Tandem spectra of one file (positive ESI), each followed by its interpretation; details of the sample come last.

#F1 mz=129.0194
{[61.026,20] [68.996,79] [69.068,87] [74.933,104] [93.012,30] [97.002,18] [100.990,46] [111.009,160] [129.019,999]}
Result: Ion formula probably C5H5O4+. This scan alone may not settle the call. tR 2.3 min.

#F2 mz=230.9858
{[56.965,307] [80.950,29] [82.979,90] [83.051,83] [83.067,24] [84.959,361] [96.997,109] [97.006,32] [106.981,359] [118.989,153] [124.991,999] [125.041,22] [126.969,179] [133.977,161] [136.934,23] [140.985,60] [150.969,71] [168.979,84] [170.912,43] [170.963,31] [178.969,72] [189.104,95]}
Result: Likely inorganic or metal-containing ion. This scan alone may not settle the call. Estimated probability 0.78. tR 2.3 min.

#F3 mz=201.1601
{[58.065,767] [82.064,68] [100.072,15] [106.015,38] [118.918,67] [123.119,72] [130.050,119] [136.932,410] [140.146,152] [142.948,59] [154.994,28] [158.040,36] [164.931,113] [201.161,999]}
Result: Ion formula probably C10H21N2O2+. tR 2.3 min.

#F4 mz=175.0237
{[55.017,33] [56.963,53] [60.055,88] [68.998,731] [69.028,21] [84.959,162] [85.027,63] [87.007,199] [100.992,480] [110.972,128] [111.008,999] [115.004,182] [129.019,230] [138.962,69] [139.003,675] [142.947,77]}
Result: C6H7O6+; most likely C6H6O6 as [M+H]+. No structure assigned. Estimated probability 0.85. tR 2.4 min.
Possible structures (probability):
- 0.17 3,4-dihydroxyhexa-2,4-dienedioic acid, O=C(O)C=C(O)C(O)=CC(=O)O as [M+H]+
- 0.10 Citric acid, O=C(O)CC(O)(CC(=O)O)C(=O)O as [M+H-H2O]+
- 0.09 Aconitic acid, O=C(O)C=C(CC(=O)O)C(=O)O as [M+H]+
- 0.03 2,4-dioxohexanedioic acid, O=C(O)CC(=O)CC(=O)C(=O)O as [M+H]+ (in silico)
- 0.61 something else
Annotated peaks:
- 68.998 = C3HO2+
- 87.007 = C3H3O3+ loss of C3H4O3
- 111.008 = C5H3O3+ loss of CH2O2 + H2O
- 129.019 = C5H5O4+ loss of CH2O2

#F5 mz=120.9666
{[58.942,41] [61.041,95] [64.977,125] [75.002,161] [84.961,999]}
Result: Likely inorganic or metal-containing ion. This scan alone may not settle the call. Estimated probability 0.70. tR 2.4 min.

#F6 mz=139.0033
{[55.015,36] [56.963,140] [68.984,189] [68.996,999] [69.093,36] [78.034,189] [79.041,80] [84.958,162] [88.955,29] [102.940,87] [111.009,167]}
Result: Ion formula probably C6H3O4+. Estimated probability 0.74. tR 2.4 min.
Possible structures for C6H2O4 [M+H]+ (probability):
- 0.14 3,7-dioxatricyclo[4.1.1.02,4]octa-1,4,6(8)-triene-5,8-diol, Oc1c2c(O)c3c(c1O2)O3
- 0.86 something else
Annotated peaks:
- 68.996 = C3HO2+ loss of C3H2O2

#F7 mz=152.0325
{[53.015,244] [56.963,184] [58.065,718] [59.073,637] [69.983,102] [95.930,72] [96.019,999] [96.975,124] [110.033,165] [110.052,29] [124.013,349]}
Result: Ion formula probably C5H7NNaO3+. Another ion of the same compound would help confirm this. tR 2.4 min.

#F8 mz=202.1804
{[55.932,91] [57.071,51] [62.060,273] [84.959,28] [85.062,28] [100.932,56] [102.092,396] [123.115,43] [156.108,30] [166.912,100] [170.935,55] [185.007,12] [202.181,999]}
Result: [M+H]+ of C11H23NO2; best candidate, uncertain: 4-Hydroxy-1-(2-hydroxyethyl)-2,2,6,6-tetramethylpiperidine, CC1(C)CC(O)CC(C)(C)N1CCO. This scan alone may not settle the call. Estimated probability 0.68. tR 2.5 min.
Possible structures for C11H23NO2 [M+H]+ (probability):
- 0.68 4-Hydroxy-1-(2-hydroxyethyl)-2,2,6,6-tetramethylpiperidine, CC1(C)CC(O)CC(C)(C)N1CCO
- 0.06 1-(2-hydroxyethyl)-2,2,5,5-tetramethylpiperidin-4-ol, CC1(C)CN(CCO)C(C)(C)CC1O
- 0.04 1-(2-hydroxyethyl)-2,2,5,6-tetramethylpiperidin-4-ol, CC1C(O)CC(C)(C)N(CCO)C1C
- 0.22 something else
Annotated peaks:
- 57.071 = C4H9+
- 62.060 = C2H8NO+
- 102.092 = C5H12NO+
- 202.181 = precursor

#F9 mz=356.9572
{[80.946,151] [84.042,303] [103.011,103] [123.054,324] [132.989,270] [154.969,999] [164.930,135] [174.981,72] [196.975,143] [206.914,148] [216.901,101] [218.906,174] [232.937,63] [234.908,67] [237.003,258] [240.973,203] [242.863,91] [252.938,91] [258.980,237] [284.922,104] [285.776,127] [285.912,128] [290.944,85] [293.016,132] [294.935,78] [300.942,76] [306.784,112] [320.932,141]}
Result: Likely inorganic or metal-containing ion. This scan alone may not settle the call. Estimated probability 0.73. tR 2.5 min.

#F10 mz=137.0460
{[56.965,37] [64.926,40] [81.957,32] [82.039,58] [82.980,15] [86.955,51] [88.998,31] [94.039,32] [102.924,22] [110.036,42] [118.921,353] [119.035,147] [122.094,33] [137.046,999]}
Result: Ion formula probably C5H5N4O+. This spectrum alone may not be enough to confirm it. tR 2.6 min.

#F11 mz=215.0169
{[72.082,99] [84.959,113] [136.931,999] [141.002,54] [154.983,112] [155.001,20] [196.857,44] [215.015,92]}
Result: Ion formula probably C6H8NaO7+. Another ion of the same compound would help confirm this. Much of the strong signal is not assigned to this ion. tR 2.6 min.

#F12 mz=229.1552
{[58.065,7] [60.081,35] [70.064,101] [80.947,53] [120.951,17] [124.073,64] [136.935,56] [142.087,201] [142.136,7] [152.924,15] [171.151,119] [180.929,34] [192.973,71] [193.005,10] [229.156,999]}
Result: Ion formula probably C11H21N2O3+. Estimated probability 0.55. tR 2.6 min.
Annotated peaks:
- 60.081 = C3H10N+
- 70.064 = C4H8N+
- 142.087 = C7H12NO2+ loss of C4H9NO
- 171.151 = C9H19N2O+ loss of C2H2O2
- 229.156 = precursor

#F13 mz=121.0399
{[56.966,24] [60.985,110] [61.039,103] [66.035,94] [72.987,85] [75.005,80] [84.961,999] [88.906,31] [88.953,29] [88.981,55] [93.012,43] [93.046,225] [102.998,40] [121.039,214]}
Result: Composition C6H5N2O+; not identified further. Much of the strong signal is not assigned to this ion. tR 2.6 min.

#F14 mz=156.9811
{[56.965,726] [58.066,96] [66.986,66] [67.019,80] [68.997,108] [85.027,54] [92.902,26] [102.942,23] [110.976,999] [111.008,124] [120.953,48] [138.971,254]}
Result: Likely inorganic or metal-containing ion. Estimated probability 0.80. tR 2.7 min.

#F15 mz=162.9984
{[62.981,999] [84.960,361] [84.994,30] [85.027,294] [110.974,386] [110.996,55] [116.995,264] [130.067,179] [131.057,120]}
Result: Likely inorganic or metal-containing ion. This scan alone may not settle the call. Estimated probability 0.76. tR 2.7 min.

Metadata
Species: Mus musculus
Instrument: 6545 Q-TOF LC/MS
Study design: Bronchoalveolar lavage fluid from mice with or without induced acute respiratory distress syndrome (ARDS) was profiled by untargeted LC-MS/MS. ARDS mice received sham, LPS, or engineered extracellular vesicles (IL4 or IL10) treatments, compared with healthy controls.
Material: bronchoalveolar lavage fluid
Latitude and longitude as deposited: 40.00 N, 83.02 W
Health: ARDS
Treatment: ARDS, LPS
Extract: chloroform-methanol-water (1:3:1)
Data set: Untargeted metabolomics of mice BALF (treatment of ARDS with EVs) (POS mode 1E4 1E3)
